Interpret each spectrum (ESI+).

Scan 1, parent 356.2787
257.997 2, 250.188 4, 249.184 79, 196.170 4, 177.091 37 (C11H13O2+), 176.119 35 (C12H16O+•), 161.096 100 (C11H13O+), 160.125 3, 159.117 3, 159.080 4,
135.080 2, 133.101 3, 118.077 21 (C9H10+•), 75.026 9
What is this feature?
[M+NH4]+ of C20H34O4; best candidate, uncertain: 1,4-bis(2-tert-butylperoxypropan-2-yl)benzene, CC(C)(C)OOC(C)(C)c1ccc(C(C)(C)OOC(C)(C)C)cc1. Estimated probability 0.57. Retention time: 9.9 min.
Possible structures for C20H34O4 [M+NH4]+ (probability): 0.57 1,4-bis(2-tert-butylperoxypropan-2-yl)benzene, CC(C)(C)OOC(C)(C)c1ccc(C(C)(C)OOC(C)(C)C)cc1; 0.43 something else

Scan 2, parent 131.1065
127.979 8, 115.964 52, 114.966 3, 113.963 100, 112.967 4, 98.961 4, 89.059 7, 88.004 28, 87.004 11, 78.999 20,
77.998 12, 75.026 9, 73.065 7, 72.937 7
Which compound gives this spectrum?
Best ion formula, uncertain: C7H15O2+. This ion alone may not settle the call. Some main peaks are unassigned, so the spectrum may be mixed. Retention time: 9.9 min.

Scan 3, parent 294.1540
157.049 100 (C7H9O4+), 133.049 2, 129.018 17 (C5H5O4+), 115.039 26 (C5H7O3+), 105.018 2
Which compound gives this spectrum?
[M+NH4]+ of C12H20O7, probably Triethyl citrate, CCOC(=O)CC(O)(CC(=O)OCC)C(=O)OCC. Estimated probability 0.88. Retention time: 10.0 min.
Possible structures for C12H20O7 [M+NH4]+ (probability): 0.88 Triethyl citrate, CCOC(=O)CC(O)(CC(=O)OCC)C(=O)OCC; 0.12 something else

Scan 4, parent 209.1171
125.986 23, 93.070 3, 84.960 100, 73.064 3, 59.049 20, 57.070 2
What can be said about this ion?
Best ion formula, uncertain: C12H17O3+. Some main peaks are unassigned, so the spectrum may be mixed. Retention time: 10.0 min.

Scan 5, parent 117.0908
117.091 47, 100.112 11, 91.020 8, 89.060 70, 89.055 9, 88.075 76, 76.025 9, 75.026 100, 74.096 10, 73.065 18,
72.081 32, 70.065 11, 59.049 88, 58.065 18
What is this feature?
Possibly a dimer of the ion at 59.049. Neutral losses: C2H4 to 89.060. By mass alone: 89.060 C4H9O2+, 88.075 C4H10NO+, 73.065 C4H9O+, 72.081 C4H10N+, 70.065 C4H8N+, 59.049 C3H7O+, 58.065 C3H8N+. Often a marker: 89.060 (polyethylene glycol unit); isomers are possible. No confident formula. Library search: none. Retention time: 10.0 min.

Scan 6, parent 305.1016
305.102 70 (precursor), 287.222 12, 286.220 44, 247.061 35 (C13H11O5+), 245.081 30 (C14H13O4+), 217.085 14 (C13H13O3+), 213.240 9, 212.238 36, 205.049 100 (C11H9O4+), 191.034 33 (C10H7O4+),
111.117 32, 91.054 47 (C7H7+), 75.026 25, 69.070 38 (C5H9+)
What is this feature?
Best ion formula, uncertain: C16H17O6+. Estimated probability 0.88. Retention time: 10.0 min.
Possible structures for C16H16O6 [M+H]+ (probability): 0.05 COC(=O)C(C)=CCc1cc2ccc(O)c(OC)c2oc1=O; 0.04 COC(=O)C(C)=CCc1cc2ccc(OC)c(O)c2oc1=O; 0.03 CC(=O)OC1Cc2c(cc(O)c3ccc(=O)oc23)OC1(C)C (in silico); 0.88 something else

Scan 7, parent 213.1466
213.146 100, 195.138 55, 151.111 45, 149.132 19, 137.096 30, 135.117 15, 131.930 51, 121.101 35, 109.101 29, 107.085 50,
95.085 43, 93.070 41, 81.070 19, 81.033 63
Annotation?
Best ion formula, uncertain: C10H22NaO3+. This ion alone may not settle the call. Retention time: 10.0 min.

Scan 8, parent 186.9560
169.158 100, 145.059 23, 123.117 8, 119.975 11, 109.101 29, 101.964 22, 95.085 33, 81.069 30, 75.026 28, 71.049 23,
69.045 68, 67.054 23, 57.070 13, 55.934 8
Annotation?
No confident formula. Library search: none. Retention time: 10.0 min.

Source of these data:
Organisms in the study include: Aspergillaceae sp., Meruliaceae sp.
MS platform: Q Exactive Plus
Material: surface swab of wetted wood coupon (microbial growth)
Extract: ethanol swab extract
Method: reverse phase LC-MS/MS, Q Exactive Plus
Project: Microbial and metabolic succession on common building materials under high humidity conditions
